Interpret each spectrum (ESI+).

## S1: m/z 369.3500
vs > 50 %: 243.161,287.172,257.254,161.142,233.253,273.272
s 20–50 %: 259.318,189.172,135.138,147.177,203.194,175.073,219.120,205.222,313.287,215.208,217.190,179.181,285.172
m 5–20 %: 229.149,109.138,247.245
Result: Best ion formula, uncertain: C27H45+. A better scan would help confirm this. Some main peaks are unassigned, so the spectrum may be mixed. tR 1.0 min.

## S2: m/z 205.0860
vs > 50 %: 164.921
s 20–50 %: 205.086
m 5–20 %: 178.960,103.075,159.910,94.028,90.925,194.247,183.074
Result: Likely inorganic or metal-containing ion. A better scan would help confirm this. Estimated probability 0.78. tR 1.2 min.

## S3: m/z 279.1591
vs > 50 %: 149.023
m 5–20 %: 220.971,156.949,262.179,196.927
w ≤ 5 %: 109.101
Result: C16H23O4+; most likely C16H22O4 as [M+H]+. No structure assigned. Class: Benzene and substituted derivatives. Estimated probability 0.95. tR 1.3 min.
Peaks: 109.101 C8H13+ | 149.023 C8H5O3+
Chance of each structure for C16H22O4 [M+H]+: 30% Dibutyl phthalate, CCCCOC(=O)c1ccccc1C(=O)OCCCC | 11% Diisobutyl phthalate, CC(C)COC(=O)c1ccccc1C(=O)OCC(C)C | 8% MEHP, CCCCC(CC)COC(=O)c1ccccc1C(=O)O | 5% Octyl hydrogen phthalate, CCCCCCCCOC(=O)c1ccccc1C(=O)O | 46% other

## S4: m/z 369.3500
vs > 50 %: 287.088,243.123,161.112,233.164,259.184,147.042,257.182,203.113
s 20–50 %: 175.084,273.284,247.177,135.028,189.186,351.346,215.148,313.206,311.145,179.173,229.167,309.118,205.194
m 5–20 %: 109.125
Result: Best ion formula, uncertain: C27H45+. A better scan would help confirm this. Some main peaks are unassigned, so the spectrum may be mixed. tR 1.4 min.

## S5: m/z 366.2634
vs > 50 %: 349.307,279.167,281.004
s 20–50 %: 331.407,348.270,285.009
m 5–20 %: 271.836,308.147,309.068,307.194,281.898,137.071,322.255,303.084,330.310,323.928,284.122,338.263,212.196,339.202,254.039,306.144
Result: Best ion formula, uncertain: C21H36NO4+. A better scan would help confirm this. Some main peaks are unassigned, so the spectrum may be mixed. tR 1.7 min.

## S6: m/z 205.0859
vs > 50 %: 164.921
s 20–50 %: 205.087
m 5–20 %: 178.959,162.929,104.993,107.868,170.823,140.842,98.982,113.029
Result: Likely inorganic or metal-containing ion. Estimated probability 0.80. tR 1.8 min.

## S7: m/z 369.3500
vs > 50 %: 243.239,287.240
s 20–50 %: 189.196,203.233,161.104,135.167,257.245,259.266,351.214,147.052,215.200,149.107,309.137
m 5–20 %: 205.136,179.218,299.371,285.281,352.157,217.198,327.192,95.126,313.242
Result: The ion is C27H45+. A better scan would help confirm this. Some main peaks are unassigned, so the spectrum may be mixed. tR 2.0 min.

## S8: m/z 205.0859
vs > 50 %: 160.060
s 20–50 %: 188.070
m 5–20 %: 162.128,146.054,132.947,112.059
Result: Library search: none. No formula scored well. tR 2.2 min.

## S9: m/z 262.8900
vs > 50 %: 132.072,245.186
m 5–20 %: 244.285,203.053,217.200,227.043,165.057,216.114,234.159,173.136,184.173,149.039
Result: Likely inorganic or metal-containing ion. A better scan would help confirm this. Estimated probability 0.78. tR 2.3 min.

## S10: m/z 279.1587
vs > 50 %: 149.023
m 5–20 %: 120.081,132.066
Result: C16H23O4+; most likely C16H22O4 as [M+H]+. No structure assigned. Class: Benzene and substituted derivatives. A better scan would help confirm this. Estimated probability 0.89. tR 2.4 min.
Peaks: 149.023 C8H5O3+
Chance of each structure for C16H22O4 [M+H]+: 20% Diisobutyl phthalate, CC(C)COC(=O)c1ccccc1C(=O)OCC(C)C | 6% Octyl hydrogen phthalate, CCCCCCCCOC(=O)c1ccccc1C(=O)O | 5% Dibutyl phthalate, CCCCOC(=O)c1ccccc1C(=O)OCCCC | 69% other

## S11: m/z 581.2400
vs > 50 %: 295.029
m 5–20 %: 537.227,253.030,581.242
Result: Best ion formula, uncertain: C33H33N4O6+. A better scan would help confirm this. tR 2.4 min.

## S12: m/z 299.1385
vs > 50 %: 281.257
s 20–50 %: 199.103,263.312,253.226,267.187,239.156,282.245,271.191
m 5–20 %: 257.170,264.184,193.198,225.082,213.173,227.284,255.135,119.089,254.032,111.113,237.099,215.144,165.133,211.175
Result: Best ion formula, uncertain: C17H19N2O3+. A better scan would help confirm this. Some main peaks are unassigned, so the spectrum may be mixed. tR 2.5 min.

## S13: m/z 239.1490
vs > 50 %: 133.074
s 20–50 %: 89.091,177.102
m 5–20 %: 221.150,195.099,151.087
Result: The ion is C10H23O6+. A better scan would help confirm this. Some main peaks are unassigned, so the spectrum may be mixed. tR 2.5 min.

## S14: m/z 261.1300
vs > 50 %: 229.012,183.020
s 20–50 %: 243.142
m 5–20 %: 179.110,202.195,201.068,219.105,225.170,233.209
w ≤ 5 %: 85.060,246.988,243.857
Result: Best ion formula, uncertain: C10H22NaO6+. This ion alone may not settle the call. Some main peaks are unassigned, so the spectrum may be mixed. tR 2.6 min.

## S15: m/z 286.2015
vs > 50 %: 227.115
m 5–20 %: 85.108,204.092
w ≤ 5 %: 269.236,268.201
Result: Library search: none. Ranked ion formulas (unconfirmed): C15H28NO4+ 0.09. tR 2.7 min.

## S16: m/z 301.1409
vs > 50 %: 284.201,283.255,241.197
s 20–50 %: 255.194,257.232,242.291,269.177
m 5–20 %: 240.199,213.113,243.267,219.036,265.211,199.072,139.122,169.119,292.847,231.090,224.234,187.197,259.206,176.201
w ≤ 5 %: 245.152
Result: Best ion formula, uncertain: C16H22NaO4+. This ion alone may not settle the call. Some main peaks are unassigned, so the spectrum may be mixed. tR 2.8 min.

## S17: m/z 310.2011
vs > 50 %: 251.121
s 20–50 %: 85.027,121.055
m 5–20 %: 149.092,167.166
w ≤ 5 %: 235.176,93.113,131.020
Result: Best ion formula, uncertain: C17H28NO4+. A better scan would help confirm this. Some main peaks are unassigned, so the spectrum may be mixed. tR 2.8 min.

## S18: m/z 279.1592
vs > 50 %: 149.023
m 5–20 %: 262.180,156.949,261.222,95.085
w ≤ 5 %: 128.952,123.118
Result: C16H23O4+; most likely C16H22O4 as [M+H]+. No structure assigned. A better scan would help confirm this. Estimated probability 0.79. tR 2.8 min.
Peaks: 95.085 C7H11+ | 149.023 C8H5O3+
Chance of each structure for C16H22O4 [M+H]+: 11% Dibutyl phthalate, CCCCOC(=O)c1ccccc1C(=O)OCCCC | 89% other

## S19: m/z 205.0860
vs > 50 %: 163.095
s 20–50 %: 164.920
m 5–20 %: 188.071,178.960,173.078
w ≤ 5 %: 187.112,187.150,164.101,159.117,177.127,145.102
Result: Best ion formula, uncertain: C12H13O3+. A better scan would help confirm this. tR 2.9 min.

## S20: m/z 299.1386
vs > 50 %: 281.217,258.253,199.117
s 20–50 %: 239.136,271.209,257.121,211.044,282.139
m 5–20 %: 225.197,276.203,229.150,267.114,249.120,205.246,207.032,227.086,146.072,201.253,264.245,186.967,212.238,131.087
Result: Best ion formula, uncertain: C17H19N2O3+. A better scan would help confirm this. Some main peaks are unassigned, so the spectrum may be mixed. tR 3.1 min.

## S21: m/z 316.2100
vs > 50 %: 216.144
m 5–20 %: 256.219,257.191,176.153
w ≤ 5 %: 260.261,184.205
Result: The ion is C16H30NO5+. A better scan would help confirm this. Some main peaks are unassigned, so the spectrum may be mixed. tR 3.1 min.

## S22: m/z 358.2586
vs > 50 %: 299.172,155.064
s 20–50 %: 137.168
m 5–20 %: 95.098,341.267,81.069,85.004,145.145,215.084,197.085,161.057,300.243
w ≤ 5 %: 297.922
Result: The ion is C19H36NO5+. A better scan would help confirm this. tR 3.2 min.

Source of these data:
Species: Homo sapiens
Acquired on: LTQ Velos ETD
Clinical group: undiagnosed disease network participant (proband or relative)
Method: LC-MS/MS lipidomics, positive mode
Material: blood plasma
Dataset: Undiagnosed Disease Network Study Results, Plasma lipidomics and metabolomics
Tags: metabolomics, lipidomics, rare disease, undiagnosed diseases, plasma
